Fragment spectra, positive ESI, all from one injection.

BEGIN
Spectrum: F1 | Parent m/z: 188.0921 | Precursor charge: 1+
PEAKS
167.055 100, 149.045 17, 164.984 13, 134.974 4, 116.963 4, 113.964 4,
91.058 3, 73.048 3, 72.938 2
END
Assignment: Likely siloxane background ion. It comes off at 6.1 min.

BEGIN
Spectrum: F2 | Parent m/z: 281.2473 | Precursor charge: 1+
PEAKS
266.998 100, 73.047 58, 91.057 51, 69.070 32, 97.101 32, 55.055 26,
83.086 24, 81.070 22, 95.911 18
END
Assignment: Ion formula C18H33O2+; adduct and structure open. Some main peaks are unassigned, so the spectrum may be mixed. It comes off at 6.2 min.

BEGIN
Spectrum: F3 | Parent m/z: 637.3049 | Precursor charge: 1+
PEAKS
581.242 100 (C29H43O8P2+ (loss of C4H8)), 337.023 89 (C11H15O8P2+), 525.180 65 (C25H35O8P2+ (loss of C8H16)), 57.071 46 (C4H9+), 393.086 45 (C15H23O8P2+), 83.050 36 (C5H7O+),
147.117 34 (C11H15+), 469.118 22 (C21H27O8P2+ (loss of C12H24)), 239.047 14 (C11H12O4P+), 637.303 6 (C33H51O8P2+ precursor), 227.047 6 (C10H12O4P+), 141.070 6 (C11H9+),
159.080 5 (C11H11O+), 91.055 5 (C7H7+), 163.016 4 (C5H8O4P+), 175.015 4, 413.054 4, 161.132 4
END
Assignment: Ion formula probably C33H51O8P2+. It comes off at 6.2 min.
Structure candidates for C33H50O8P2 [M+H]+, most likely first: CC(C)(C)c1ccc(OP2(=O)OCC3(CO2)COP(=O)(Oc2ccc(C(C)(C)C)cc2C(C)(C)C)OC3)c(C(C)(C)C)c1 49% | something else 51%

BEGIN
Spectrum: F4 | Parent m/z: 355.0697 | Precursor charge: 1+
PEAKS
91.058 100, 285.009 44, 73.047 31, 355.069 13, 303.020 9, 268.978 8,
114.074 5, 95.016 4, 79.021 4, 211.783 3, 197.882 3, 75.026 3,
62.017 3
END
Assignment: Likely siloxane background ion. It comes off at 6.2 min.

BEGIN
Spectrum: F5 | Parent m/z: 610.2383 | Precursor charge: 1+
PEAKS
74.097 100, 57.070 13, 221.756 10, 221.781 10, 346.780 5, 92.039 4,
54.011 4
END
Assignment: Low-mass fragments fit 74.097 C4H12N+, 57.070 C4H9+. Formula candidates: C27H42NNaO11P+ (68% of fragment height). It comes off at 6.2 min.

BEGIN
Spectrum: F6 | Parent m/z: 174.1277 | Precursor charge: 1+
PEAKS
174.127 100 (C12H16N+ precursor), 132.081 26 (C9H10N+ (loss of C3H6)), 118.065 12 (C8H8N+ (loss of C4H8)), 159.104 8 (C11H13N+•), 145.089 4 (C10H11N+•), 151.937 3,
144.080 3 (C10H10N+ (loss of C2H6)), 146.096 3 (C10H12N+ (loss of C2H4)), 169.035 3, 158.097 3 (C11H12N+ (loss of CH4)), 131.073 2, 106.065 2 (C7H8N+ (loss of C5H8)),
57.070 2 (C4H9+ (loss of C8H7N)), 114.097 2, 64.899 2
END
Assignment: [M+H]+ of C12H15N; best candidate, uncertain: 2,2,4-Trimethyl-1,2-dihydroquinoline, CC1=CC(C)(C)Nc2ccccc21. Class: Quinolines and derivatives. It comes off at 6.2 min.
Structure candidates for C12H15N [M+H]+, most likely first: 2,2,4-Trimethyl-1,2-dihydroquinoline, CC1=CC(C)(C)Nc2ccccc21 64% | something else 36%

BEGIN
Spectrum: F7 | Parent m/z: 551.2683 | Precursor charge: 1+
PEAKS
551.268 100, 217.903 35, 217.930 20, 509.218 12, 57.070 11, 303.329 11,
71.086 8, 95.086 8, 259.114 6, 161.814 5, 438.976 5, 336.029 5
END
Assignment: Low-mass fragments fit 95.086 C7H11+, 71.086 C5H11+, 57.070 C4H9+. It comes off at 6.3 min.

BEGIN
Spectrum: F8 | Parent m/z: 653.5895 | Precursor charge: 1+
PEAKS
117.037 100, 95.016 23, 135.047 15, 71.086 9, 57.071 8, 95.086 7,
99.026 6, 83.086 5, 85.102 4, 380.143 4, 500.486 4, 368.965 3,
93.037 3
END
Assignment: Low-mass fragments fit 95.086 C7H11+, 71.086 C5H11+. Formula candidates: C41H81O3S+ (79% of fragment height). It comes off at 6.3 min.

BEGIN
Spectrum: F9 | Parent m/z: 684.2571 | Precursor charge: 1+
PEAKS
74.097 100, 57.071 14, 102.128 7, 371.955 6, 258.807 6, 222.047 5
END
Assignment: Low-mass fragments fit 102.128 C6H16N+, 74.097 C4H12N+. It comes off at 6.4 min.

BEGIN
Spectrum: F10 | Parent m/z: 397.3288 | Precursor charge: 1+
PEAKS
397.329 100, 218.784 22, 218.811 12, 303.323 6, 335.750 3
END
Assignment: Ion formula probably C22H46NaO4+. This ion alone may not settle the call. It comes off at 6.4 min.

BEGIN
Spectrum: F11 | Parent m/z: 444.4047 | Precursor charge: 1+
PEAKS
74.097 100 (C4H12N+), 220.156 17 (C10H22NO4+), 220.129 12, 57.071 12 (C4H9+), 303.345 5, 377.802 5,
59.923 5, 441.993 5, 98.059 4
END
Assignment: Ion formula probably C26H54NO4+. It comes off at 6.5 min.
Structure candidates for C26H53NO4 [M+H]+, most likely first: (1-hydroxy-3-octadecoxypropan-2-yl) N-butylcarbamate, CCCCCCCCCCCCCCCCCCOCC(CO)OC(=O)NCCCC 19% | something else 81%

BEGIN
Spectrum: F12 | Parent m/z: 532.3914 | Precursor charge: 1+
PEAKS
74.097 100, 218.194 13, 218.235 11, 57.071 9 (C4H9+), 175.219 4, 68.935 3,
53.082 3
END
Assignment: Ion formula C32H55NO3P+; adduct and structure open. Class: Benzene and substituted derivatives. This scan alone may not settle the call. It comes off at 6.5 min.

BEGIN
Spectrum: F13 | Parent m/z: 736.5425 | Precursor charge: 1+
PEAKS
74.097 100 (C4H12N+), 57.070 13 (C4H9+), 223.283 12, 551.327 6, 495.266 6 (C35H36NaO+), 439.201 6,
589.242 5, 594.343 4, 294.210 4, 383.145 4
END
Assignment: Ion formula probably C51H71NNaO+. This scan alone may not settle the call. It comes off at 6.5 min.

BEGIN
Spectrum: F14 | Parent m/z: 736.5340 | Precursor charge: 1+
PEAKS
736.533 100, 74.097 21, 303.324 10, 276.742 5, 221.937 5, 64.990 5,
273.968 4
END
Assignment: Ion formula C40H75NNaO9+; adduct and structure open. This ion alone may not settle the call. It comes off at 6.6 min.

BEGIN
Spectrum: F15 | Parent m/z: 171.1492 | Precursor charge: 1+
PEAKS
89.071 100 (C3H9N2O+ (loss of C6H10)), 72.045 98 (C3H6NO+ (loss of C6H13N)), 171.149 85 (C9H19N2O+ precursor), 100.113 27 (C6H14N+ (loss of C3H5NO)), 83.086 24 (C6H11+ (loss of C3H8N2O)), 55.055 13 (C4H7+ (loss of C5H12N2O)),
139.994 5, 59.026 5, 119.055 5, 111.881 5, 169.100 5, 129.940 5
END
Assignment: C9H19N2O+; most likely C9H18N2O as [M+H]+. No structure assigned. It comes off at 6.7 min.
Structure candidates for C9H18N2O [M+H]+, most likely first: 3-Cyclohexyl-1,1-dimethylurea, CN(C)C(=O)NC1CCCCC1 27% | something else 73%

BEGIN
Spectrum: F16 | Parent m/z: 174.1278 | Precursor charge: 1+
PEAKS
174.128 100 (C12H16N+ precursor), 132.081 19 (C9H10N+ (loss of C3H6)), 118.065 10 (C8H8N+ (loss of C4H8)), 159.104 8 (C11H13N+•), 145.088 4 (C10H11N+•), 144.081 4 (C10H10N+ (loss of C2H6)),
158.813 3, 93.891 3, 133.000 3
END
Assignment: [M+H]+ of C12H15N, probably 2,2,4-Trimethyl-1,2-dihydroquinoline, CC1=CC(C)(C)Nc2ccccc21. Class: Quinolines and derivatives. It comes off at 7.3 min.
Structure candidates for C12H15N [M+H]+, most likely first: 2,2,4-Trimethyl-1,2-dihydroquinoline, CC1=CC(C)(C)Nc2ccccc21 84% | something else 16%

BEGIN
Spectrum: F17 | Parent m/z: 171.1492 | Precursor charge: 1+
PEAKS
89.071 100 (C3H9N2O+ (loss of C6H10)), 171.149 89 (C9H19N2O+ precursor), 72.045 88 (C3H6NO+ (loss of C6H13N)), 83.086 22 (C6H11+ (loss of C3H8N2O)), 100.112 15 (C6H14N+ (loss of C3H5NO)), 55.055 8 (C4H7+ (loss of C5H12N2O)),
80.064 6, 158.072 6
END
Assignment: C9H19N2O+; most likely C9H18N2O as [M+H]+. No structure assigned. It comes off at 7.6 min.
Structure candidates for C9H18N2O [M+H]+, most likely first: 3-Cyclohexyl-1,1-dimethylurea, CN(C)C(=O)NC1CCCCC1 28% | something else 72%

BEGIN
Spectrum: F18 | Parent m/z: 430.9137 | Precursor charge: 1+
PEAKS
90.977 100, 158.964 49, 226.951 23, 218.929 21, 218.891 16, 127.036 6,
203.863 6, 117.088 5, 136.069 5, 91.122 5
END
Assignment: Probably not a sample metabolite as such: salt cluster ion, C6H6O12Na7+. It comes off at 8.1 min.

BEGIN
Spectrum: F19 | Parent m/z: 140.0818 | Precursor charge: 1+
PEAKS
98.072 100 (C4H8N3+ (loss of C2H2O)), 122.071 49 (C6H8N3+ (loss of H2O)), 140.082 32 (C6H10N3O+ precursor), 58.029 27 (C2H4NO+ (loss of C4H6N2)), 116.972 25, 99.055 9 (C4H7N2O+ (loss of C2H3N)),
57.935 8, 81.045 6 (C4H5N2+ (loss of C2H5NO)), 71.061 6 (C3H7N2+ (loss of C3H3NO)), 70.066 6 (C4H8N+ (loss of C2H2N2O)), 99.092 6, 56.050 6 (C3H6N+ (loss of C3H4N2O)),
82.065 5 (C5H8N+ (loss of CH2N2O)), 57.045 5 (C2H5N2+ (loss of C4H5NO)), 55.992 4, 123.092 4
END
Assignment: C6H10N3O+; most likely C6H9N3O as [M+H]+. No structure assigned. It comes off at 8.1 min.

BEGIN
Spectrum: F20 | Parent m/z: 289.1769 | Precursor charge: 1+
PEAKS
124.087 100 (C6H10N3+ (loss of C8H11N3O)), 166.098 96 (C8H12N3O+ (loss of C6H9N3)), 218.849 19, 218.821 19, 271.947 5, 214.037 5
END
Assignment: C14H21N6O+; most likely C14H20N6O as [M+H]+. No structure assigned. This scan alone may not settle the call. It comes off at 8.1 min.

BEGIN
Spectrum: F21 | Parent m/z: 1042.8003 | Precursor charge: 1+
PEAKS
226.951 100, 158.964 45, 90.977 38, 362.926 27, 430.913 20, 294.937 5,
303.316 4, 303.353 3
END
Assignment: Probably not a sample metabolite as such: salt cluster ion, C15H11O26F6Na14+. It comes off at 8.1 min.

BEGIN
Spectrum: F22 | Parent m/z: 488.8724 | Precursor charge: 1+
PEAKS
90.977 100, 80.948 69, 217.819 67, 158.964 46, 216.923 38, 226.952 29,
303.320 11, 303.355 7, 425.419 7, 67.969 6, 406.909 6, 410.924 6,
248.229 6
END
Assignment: Likely inorganic or metal-containing ion. It comes off at 8.1 min.

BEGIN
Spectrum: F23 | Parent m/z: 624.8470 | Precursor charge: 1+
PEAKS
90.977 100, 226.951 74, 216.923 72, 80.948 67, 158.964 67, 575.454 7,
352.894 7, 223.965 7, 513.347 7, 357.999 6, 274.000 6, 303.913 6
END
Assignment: Likely inorganic or metal-containing ion. It comes off at 8.1 min.

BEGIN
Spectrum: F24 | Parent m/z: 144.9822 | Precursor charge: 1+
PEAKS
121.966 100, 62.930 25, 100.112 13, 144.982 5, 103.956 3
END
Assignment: Likely inorganic or metal-containing ion. It comes off at 8.2 min.

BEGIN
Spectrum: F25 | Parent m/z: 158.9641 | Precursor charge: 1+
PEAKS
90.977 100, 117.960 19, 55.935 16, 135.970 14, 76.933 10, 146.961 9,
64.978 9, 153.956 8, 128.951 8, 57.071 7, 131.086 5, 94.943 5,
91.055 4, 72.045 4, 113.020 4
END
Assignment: Likely inorganic or metal-containing ion. It comes off at 8.2 min.

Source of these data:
The study covers: Botrytis cinerea, Bacillus subtilis
Acquired on: Q Exactive HF
Method: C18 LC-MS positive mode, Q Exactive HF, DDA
Dataset: Botrytis-Bacillus - Interaction
Tags: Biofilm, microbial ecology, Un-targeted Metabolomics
